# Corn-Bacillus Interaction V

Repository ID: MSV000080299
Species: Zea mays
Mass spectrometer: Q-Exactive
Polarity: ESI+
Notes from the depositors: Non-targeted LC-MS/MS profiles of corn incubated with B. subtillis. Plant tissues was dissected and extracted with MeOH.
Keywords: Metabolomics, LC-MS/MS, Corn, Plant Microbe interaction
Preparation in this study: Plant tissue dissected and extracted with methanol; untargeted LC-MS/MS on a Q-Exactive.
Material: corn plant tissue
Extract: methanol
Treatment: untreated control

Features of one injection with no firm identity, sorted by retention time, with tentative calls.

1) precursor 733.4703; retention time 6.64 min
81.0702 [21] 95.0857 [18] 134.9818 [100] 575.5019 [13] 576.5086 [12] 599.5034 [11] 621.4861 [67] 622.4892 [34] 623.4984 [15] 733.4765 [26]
Low-mass fragments fit 95.0857 C7H11+, 81.0702 C6H9+. No formula scored well. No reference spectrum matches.

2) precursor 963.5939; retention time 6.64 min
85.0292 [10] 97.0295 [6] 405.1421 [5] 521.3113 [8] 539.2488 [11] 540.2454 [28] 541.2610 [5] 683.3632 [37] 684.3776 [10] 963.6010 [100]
Low-mass fragments fit 85.0292 C4H5O2+. No formula scored well. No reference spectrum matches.

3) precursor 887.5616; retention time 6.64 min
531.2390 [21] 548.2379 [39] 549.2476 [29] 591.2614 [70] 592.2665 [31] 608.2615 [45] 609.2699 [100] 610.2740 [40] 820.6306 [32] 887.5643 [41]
Ion formula probably C55H73N4O6+. What was isolated is the M+2 isotope of that ion.
